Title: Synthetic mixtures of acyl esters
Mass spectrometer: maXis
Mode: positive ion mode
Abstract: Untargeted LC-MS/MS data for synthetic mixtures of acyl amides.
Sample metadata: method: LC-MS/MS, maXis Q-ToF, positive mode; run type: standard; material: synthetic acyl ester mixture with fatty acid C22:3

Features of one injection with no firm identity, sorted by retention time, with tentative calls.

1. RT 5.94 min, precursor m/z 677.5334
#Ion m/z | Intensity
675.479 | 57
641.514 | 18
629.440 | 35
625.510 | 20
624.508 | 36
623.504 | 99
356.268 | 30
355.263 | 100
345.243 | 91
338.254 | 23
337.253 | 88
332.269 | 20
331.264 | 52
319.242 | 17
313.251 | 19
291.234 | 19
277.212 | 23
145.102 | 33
No confident formula. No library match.

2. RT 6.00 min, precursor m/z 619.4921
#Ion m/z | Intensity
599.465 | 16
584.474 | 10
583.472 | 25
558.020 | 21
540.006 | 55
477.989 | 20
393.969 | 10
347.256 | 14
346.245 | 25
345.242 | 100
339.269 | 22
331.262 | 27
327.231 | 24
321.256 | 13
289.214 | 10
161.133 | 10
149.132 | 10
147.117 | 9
No confident formula. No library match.

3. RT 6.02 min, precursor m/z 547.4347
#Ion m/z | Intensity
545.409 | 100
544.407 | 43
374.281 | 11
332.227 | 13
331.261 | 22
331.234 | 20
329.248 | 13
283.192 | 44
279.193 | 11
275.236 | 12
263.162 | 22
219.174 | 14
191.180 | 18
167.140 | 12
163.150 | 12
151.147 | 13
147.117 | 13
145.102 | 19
No confident formula. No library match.

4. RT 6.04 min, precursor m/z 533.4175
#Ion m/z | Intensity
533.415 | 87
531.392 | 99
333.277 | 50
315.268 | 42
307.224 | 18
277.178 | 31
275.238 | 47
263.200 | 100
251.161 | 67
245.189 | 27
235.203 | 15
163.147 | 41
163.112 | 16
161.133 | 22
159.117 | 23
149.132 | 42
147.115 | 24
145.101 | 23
Low-mass fragments fit 163.112 C11H15O+. No confident formula. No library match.

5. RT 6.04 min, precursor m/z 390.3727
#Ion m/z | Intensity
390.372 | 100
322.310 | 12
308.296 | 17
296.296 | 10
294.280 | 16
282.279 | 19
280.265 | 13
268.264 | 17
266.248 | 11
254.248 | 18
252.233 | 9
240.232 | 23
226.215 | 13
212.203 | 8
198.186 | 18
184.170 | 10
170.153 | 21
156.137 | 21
Ion C26H48NO+, likely [M+H]+ of C26H47NO; structure open.

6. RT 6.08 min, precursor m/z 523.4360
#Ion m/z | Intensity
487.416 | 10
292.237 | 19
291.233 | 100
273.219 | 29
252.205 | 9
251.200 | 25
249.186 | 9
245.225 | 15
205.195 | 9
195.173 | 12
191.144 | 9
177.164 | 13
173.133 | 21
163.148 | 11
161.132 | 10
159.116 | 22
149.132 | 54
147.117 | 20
Tentative composition C32H59O5+.

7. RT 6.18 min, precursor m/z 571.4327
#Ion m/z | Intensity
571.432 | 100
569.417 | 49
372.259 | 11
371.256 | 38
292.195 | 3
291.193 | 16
Tentative composition C34H60NaO5+. Another ion of the same compound would help confirm this.

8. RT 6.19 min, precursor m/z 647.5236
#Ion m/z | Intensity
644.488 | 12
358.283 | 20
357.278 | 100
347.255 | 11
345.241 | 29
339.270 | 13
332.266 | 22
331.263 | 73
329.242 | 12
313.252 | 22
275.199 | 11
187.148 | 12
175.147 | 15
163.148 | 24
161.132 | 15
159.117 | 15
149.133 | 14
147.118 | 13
No confident formula. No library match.

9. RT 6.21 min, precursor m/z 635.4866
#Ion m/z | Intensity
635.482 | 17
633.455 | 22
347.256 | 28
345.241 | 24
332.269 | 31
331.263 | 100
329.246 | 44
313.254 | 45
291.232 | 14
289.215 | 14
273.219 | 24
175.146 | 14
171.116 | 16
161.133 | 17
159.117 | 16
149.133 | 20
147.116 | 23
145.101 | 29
No confident formula. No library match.

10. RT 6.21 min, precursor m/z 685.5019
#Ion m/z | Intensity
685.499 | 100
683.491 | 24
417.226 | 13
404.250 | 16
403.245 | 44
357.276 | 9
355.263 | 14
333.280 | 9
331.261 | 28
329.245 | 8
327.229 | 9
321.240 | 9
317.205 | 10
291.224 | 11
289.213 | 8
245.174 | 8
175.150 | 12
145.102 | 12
No confident formula. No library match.

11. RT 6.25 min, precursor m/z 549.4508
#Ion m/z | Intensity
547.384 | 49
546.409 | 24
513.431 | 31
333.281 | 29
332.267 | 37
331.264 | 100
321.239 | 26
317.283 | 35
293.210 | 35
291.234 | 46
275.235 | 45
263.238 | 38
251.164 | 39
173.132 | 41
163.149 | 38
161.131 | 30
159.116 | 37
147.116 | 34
Tentative composition C34H61O5+. This scan alone may not settle the call.

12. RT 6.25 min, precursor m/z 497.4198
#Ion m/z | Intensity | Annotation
269.247 | 10 | C17H33O2+
251.237 | 21 | C17H31O+
234.230 | 9 | 
233.226 | 23 | C17H29+
229.180 | 21 | C13H25O3+
211.169 | 32 | C13H23O2+
193.158 | 47 | C13H21O+
183.101 | 32 | C10H15O3+
181.158 | 12 | C12H21O+
176.152 | 15 | 
175.148 | 100 | C13H19+
167.143 | 13 | C11H19O+
165.091 | 46 | C10H13O2+
163.148 | 17 | 
153.128 | 13 | C10H17O+
151.149 | 19 | 
149.133 | 35 | 
147.116 | 9 | 
Tentative composition C30H57O5+. This scan alone may not settle the call. Estimated probability 0.77.

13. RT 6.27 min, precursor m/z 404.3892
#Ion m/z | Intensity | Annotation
404.389 | 100 | C27H50NO+ precursor
336.327 | 5 | 
322.312 | 9 | 
310.310 | 5 | C20H40NO+
308.295 | 7 | C20H38NO+
296.295 | 11 | C19H38NO+
294.280 | 6 | 
282.279 | 10 | C18H36NO+
280.263 | 6 | C18H34NO+
268.263 | 10 | C17H34NO+
254.249 | 9 | C16H32NO+
240.232 | 8 | C15H30NO+
226.217 | 5 | C14H28NO+
212.200 | 6 | C13H26NO+
198.184 | 6 | 
184.169 | 7 | C11H22NO+
170.154 | 8 | C10H20NO+
156.138 | 11 | C9H18NO+
Tentatively N-nonyloctadeca-9,12,15-trienamide, CCC=CCC=CCC=CCCCCCCCC(=O)NCCCCCCCCC or a related isomer (C27H49NO, [M+H]+). Estimated probability 0.52.
Possible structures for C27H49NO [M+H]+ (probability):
N-nonyloctadeca-9,12,15-trienamide, CCC=CCC=CCC=CCCCCCCCC(=O)NCCCCCCCCC 0.09
CCCCCC=CCC=CCC=CCCCCCCCCC(=O)NCCCCC (in silico) 0.08
not listed 0.83

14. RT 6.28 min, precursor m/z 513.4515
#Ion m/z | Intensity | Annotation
477.432 | 30 | 
459.422 | 27 | 
255.233 | 12 | 
241.216 | 31 | C15H29O2+
238.225 | 14 | 
237.222 | 80 | C16H29O+
224.209 | 13 | 
223.205 | 75 | C15H27O+
220.214 | 18 | 
219.210 | 100 | C16H27+
206.198 | 16 | 
205.195 | 91 | C15H25+
181.159 | 14 | C12H21O+
177.163 | 15 | C13H21+
167.143 | 31 | C11H19O+
163.148 | 37 | 
153.127 | 39 | C10H17O+
149.132 | 67 | 
Tentative composition C31H61O5+. Estimated probability 0.69.

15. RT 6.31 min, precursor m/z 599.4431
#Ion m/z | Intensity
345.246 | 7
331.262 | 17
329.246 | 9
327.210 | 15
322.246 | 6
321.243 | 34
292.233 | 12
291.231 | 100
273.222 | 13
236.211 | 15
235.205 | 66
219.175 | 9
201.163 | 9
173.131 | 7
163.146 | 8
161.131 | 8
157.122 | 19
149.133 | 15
Low-mass fragments fit 157.122 C9H17O2+. No confident formula. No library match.

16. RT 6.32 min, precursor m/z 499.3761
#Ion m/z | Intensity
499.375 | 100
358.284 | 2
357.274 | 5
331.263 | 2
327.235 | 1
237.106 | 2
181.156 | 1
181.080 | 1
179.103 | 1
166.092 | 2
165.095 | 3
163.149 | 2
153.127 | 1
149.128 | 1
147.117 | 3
Tentative composition C30H52NaO4+.

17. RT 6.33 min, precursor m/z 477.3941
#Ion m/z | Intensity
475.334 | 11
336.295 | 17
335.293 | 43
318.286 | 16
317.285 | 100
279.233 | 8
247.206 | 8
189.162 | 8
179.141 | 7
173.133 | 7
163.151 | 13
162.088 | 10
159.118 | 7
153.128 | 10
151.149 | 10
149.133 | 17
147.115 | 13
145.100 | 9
Likely 3-hydroxy octanoic acid-C22:3, CCC=CCC=CCC=CCCCCCCCCCCCC(=O)OC(CCCCC)CC(=O)O or a close isomer (C30H52O4, [M+H]+).

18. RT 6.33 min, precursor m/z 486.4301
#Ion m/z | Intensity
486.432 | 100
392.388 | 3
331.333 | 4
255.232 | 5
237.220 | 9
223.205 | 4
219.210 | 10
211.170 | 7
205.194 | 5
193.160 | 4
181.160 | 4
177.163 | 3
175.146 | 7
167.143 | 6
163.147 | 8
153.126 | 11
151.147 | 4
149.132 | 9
Tentative composition C32H56NO2+. This scan alone may not settle the call.

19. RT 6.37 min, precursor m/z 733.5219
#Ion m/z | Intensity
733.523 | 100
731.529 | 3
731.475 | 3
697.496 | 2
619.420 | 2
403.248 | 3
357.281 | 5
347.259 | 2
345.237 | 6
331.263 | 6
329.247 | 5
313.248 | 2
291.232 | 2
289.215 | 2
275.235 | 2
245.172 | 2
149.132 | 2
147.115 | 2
No confident formula. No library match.

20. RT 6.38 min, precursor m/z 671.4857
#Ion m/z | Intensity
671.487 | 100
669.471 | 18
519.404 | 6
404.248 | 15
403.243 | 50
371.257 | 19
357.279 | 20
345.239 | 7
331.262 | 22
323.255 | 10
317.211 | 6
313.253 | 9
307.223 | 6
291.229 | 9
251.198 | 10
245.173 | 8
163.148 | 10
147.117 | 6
No confident formula. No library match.

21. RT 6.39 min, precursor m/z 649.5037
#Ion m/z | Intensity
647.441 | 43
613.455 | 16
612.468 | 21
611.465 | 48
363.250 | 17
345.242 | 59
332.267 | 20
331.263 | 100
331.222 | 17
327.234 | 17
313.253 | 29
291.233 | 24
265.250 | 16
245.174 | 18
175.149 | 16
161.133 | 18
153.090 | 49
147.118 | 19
No confident formula. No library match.

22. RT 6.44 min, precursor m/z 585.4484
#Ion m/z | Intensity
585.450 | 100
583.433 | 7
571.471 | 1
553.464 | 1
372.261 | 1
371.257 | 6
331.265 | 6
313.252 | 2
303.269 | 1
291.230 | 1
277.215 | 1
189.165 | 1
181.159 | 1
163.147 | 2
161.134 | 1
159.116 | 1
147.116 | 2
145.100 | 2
No confident formula. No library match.

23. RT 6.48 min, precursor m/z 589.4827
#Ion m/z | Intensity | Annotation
587.466 | 18 | 
586.457 | 13 | 
571.473 | 21 | C37H63O4+
553.463 | 13 | 
332.265 | 29 | 
331.264 | 100 | C22H35O2+
313.251 | 18 | 
303.268 | 17 | C21H35O+
291.233 | 28 | 
263.235 | 9 | 
235.206 | 19 | C16H27O+
173.133 | 13 | C13H17+
163.149 | 13 | 
161.133 | 15 | 
151.113 | 9 | 
149.132 | 12 | 
147.116 | 15 | 
145.102 | 18 | 
Tentative composition C37H65O5+.

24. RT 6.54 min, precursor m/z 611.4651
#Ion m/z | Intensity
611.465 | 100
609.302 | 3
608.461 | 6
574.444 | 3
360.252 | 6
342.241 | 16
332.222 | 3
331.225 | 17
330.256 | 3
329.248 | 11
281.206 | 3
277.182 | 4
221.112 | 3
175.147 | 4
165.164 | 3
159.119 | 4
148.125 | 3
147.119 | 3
Ion formula C37H64NaO5+; adduct and structure open. Another ion of the same compound would help confirm this.

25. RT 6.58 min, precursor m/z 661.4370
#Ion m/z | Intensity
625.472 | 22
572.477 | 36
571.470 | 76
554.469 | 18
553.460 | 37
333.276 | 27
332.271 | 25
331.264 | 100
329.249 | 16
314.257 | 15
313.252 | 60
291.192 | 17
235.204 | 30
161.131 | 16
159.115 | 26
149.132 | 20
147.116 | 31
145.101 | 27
No confident formula. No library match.
